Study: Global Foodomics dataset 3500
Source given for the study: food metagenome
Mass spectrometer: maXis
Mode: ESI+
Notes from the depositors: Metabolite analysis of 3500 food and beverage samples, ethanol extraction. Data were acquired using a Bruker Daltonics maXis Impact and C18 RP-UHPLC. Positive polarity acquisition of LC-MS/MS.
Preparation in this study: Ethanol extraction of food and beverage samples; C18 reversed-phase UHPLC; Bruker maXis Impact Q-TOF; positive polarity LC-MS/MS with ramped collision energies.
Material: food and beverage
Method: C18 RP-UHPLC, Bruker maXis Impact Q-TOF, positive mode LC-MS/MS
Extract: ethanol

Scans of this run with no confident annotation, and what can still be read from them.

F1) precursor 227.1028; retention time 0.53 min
Major (>15%): 70.068 84.046 116.070 [C5H10NO2+] 125.071 [C6H9N2O+] 137.059 [C8H9O2+ (loss of C2H6N2O2)] 153.102 [C8H13N2O+ (loss of C2H2O3)] 181.096 [C9H13N2O2+ (loss of CH2O2)]
Minor (<15%): 98.062 107.059 120.043 123.057 124.076 [C7H10NO+] 134.059 135.093 136.071 138.058 138.091 [C8H12NO+ (loss of C2H3NO3)] 139.088 151.086 [C8H11N2O+ (loss of C2H4O3)] 152.071 [C8H10NO2+ (loss of C2H5NO2)] 163.087 [C9H11N2O+ (loss of CH2O2 + H2O)] 164.071 [C9H10NO2+ (loss of CH5NO2)] 165.062 166.087 [C9H12NO2+ (loss of CH3NO2)] 180.102 184.132 208.095 209.092 [C10H13N2O3+ (loss of H2O)]
Assignment: Likely formula C10H14N2O4 ([M+H]+, ion C10H15N2O4+). (p = 0.96)

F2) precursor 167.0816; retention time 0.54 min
Major (>15%): 107.060 [C6H7N2+ (loss of C2H4O2)] 108.068 [C6H8N2+•] 119.061 [C7H7N2+ (loss of CH4O2)] 121.076 [C7H9N2+ (loss of CH2O2)]
Minor (<15%): 79.030 [C4H3N2+ (loss of C4H8O2)] 93.045 [C5H5N2+ (loss of C3H6O2)] 94.052 94.065 [C6H8N+ (loss of C2H3NO2)] 95.061 [C5H7N2+ (loss of C3H4O2)] 108.045 [C6H6NO+ (loss of C2H5NO)] 109.076 [C6H9N2+ (loss of C2H2O2)] 110.059 111.055 [C5H7N2O+ (loss of C3H4O)] 112.029 120.066 122.081 123.066 124.073 131.061 [C8H7N2+ (loss of 2 H2O)] 133.057 134.058 135.059 136.073 138.056 [C7H8NO2+ (loss of CH3N)] 149.073 150.035 165.055 165.111
Assignment: Likely formula C8H10N2O2 ([M+H]+, ion C8H11N2O2+). (p = 0.78).
Ranked candidates for C8H10N2O2 [M+H]+: [(7S)-7,8-dihydro-5H-pyrano[3,4-b]pyrazin-7-yl]methanol, OCC1Cc2nccnc2CO1: 0.25; 5,7,8,9-tetrahydrooxepino[3,4-b]pyrazin-8-ol, OC1COCc2nccnc2C1: 0.21; not listed: 0.54

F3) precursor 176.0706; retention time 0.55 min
Major (>15%): 81.034 [C5H5O+ (loss of C5H5NO)] 174.091
Minor (<15%): 82.039 112.041 118.065 130.066 [C9H8N+ (loss of CH2O2)] 131.070 132.079 133.053 146.096 148.076 [C9H10NO+ (loss of CO)] 160.065 176.070 [precursor]
Assignment: Ion formula probably C10H10NO2+. (p = 0.65)

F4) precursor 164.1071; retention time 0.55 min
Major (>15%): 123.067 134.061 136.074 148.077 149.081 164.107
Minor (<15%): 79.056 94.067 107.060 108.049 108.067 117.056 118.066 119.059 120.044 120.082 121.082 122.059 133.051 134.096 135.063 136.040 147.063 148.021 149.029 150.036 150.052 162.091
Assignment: Composition C10H14NO+; not identified further. A better scan would help confirm this.

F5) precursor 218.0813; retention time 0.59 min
Major (>15%): 144.081 [C10H10N+ (loss of C2H2O3)] 188.071 [C11H10NO2+ (loss of CH2O)] 218.081 [precursor]
Minor (<15%): 103.054 [C8H7+] 108.045 [C6H6NO+] 130.064 132.082 [C9H10N+ (loss of C3H2O3)] 138.054 [C7H8NO2+ (loss of C5H4O)] 143.072 [C10H9N+•] 145.085 146.060 [C9H8NO+ (loss of C3H4O2)] 148.077 150.053 151.063 [C8H9NO2+•] 155.033 159.070 161.083 164.072 169.037 172.077 [C11H10NO+ (loss of CH2O2)] 173.085 174.054 174.091 [C11H12NO+ (loss of CO2)] 175.061 176.071 [C10H10NO2+ (loss of C2H2O)] 178.050 [C9H8NO3+ (loss of C3H4)] 190.087 [C11H12NO2+ (loss of CO)] 216.067
Assignment: Likely formula C12H11NO3 ([M+H]+, ion C12H12NO3+). (p = 0.81)

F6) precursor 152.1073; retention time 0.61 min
Major (>15%): 96.045 [C5H6NO+ (loss of C4H8)] 110.060 [C6H8NO+ (loss of C3H6)] 152.108 [precursor]
Minor (<15%): 80.049 [C5H6N+ (loss of C4H8O)] 82.067 97.046 109.054 111.065 122.059 123.065 124.075 134.062 135.072 150.089
Assignment: Ion formula probably C9H14NO+. The call may need more than this one scan. (p = 0.73)

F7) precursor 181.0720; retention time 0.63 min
Major (>15%): 110.073 122.059 [C5H6N4+•] 123.042 124.039 [C6H6NO2+ (loss of CH3N3)] 138.066 [C6H8N3O+ (loss of HNCO)] 163.062 [C7H7N4O+ (loss of H2O)] 181.072 [precursor]
Minor (<15%): 83.062 108.054 111.078 113.034 [C4H5N2O2+ (loss of C3H4N2)] 135.063 136.075 137.084 139.069 147.069 148.041 162.091
Assignment: [M+H]+ of C7H8N4O2, probably Theobromine, Cn1cnc2c1c(=O)[nH]c(=O)n2C. Class: Imidazopyrimidines. (p = 0.87).
Ranked candidates for C7H8N4O2 [M+H]+: Theobromine, Cn1cnc2c1c(=O)[nH]c(=O)n2C: 0.87; not listed: 0.13

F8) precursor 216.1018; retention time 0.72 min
Major (>15%): 91.056 93.071 [C7H9+] 96.044 [C5H6NO+] 103.054 [C8H7+] 121.064 [C8H9O+ (loss of C5H5NO)]
Minor (<15%): 94.069 95.089 104.060 105.045 107.073 108.046 112.041 120.080 122.069 123.068 123.094 131.072 132.074 135.097 139.083 141.025 142.032 145.072 160.077 172.074 173.078 174.092 [C11H12NO+ (loss of C2H2O)] 216.103 [precursor]
Assignment: Ion formula probably C13H14NO2+. A better scan would help confirm this. (p = 0.85)

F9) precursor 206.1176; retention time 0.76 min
Major (>15%): 107.074 [C7H9N+•] 134.060 [C8H8NO+ (loss of C4H8O)] 148.076 [C9H10NO+ (loss of C3H6O)] 149.081 162.093 206.117 [precursor]
Minor (<15%): 106.068 120.080 [C8H10N+ (loss of C4H6O2)] 132.079 135.062 145.076 146.060 146.090 147.069 148.039 [C8H6NO2+ (loss of C4H10)] 150.090 159.068 160.079 188.109 204.066 204.104
Assignment: Likely formula C12H15NO2 ([M+H]+, ion C12H16NO2+). A better scan would help confirm this. (p = 0.83)

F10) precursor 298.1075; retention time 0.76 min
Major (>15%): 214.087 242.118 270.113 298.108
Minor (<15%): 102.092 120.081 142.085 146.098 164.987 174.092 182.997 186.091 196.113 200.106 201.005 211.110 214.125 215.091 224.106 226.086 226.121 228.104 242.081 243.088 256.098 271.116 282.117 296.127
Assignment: Likely metal adduct ion. (p = 0.55)

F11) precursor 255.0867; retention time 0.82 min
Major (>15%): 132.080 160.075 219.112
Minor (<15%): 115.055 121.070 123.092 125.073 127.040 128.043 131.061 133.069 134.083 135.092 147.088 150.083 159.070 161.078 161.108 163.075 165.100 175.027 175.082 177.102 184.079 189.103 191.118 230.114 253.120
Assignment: Low-mass fragments fit 160.075 C10H10NO+, 135.092 C8H11N2+, 132.080 C9H10N+, 123.092 C7H11N2+.

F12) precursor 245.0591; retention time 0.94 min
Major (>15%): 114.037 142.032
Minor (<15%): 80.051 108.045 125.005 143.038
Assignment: Low-mass fragments fit 108.045 C6H6NO+. Candidate ion formulas, none certain: C9H13N2O4S+ (47% of fragment height).

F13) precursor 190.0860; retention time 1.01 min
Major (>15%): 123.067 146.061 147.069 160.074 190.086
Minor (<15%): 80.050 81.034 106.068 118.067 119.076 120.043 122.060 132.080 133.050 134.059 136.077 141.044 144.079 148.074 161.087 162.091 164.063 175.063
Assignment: Composition C11H12NO2+; not identified further. A better scan would help confirm this.

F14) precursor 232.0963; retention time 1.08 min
Major (>15%): 122.061 [C7H8NO+] 232.097 [precursor]
Minor (<15%): 94.069 107.073 123.064 132.080 136.076 [C8H10NO+ (loss of C5H4O2)] 144.081 [C10H10N+ (loss of C3H4O3)] 146.063 151.063 157.057 157.090 160.074 161.068 162.053 173.087 174.090 176.073 186.093 188.068 190.086 [C11H12NO2+ (loss of C2H2O)] 214.083 230.082 230.119
Assignment: Ion formula probably C13H14NO3+. The call may need more than this one scan. (p = 0.68)

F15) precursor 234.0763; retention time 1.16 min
Major (>15%): 109.053 [C6H7NO+•] 160.076 [C10H10NO+ (loss of C2H2O3)] 188.071 [C11H10NO2+ (loss of CH2O2)] 216.064 232.097 234.077 [precursor]
Minor (<15%): 80.052 108.045 110.054 115.054 [C9H7+] 120.085 122.061 125.024 [C6H5O3+] 132.080 [C9H10N+] 133.055 144.081 146.060 [C9H8NO+ (loss of C3H4O3)] 148.074 161.080 162.091 [C10H12NO+ (loss of C2O3)] 174.051 176.104 188.107 189.079 190.086 [C11H12NO2+ (loss of CO2)] 218.115 232.135
Assignment: Ion formula probably C12H12NO4+. (p = 0.51)
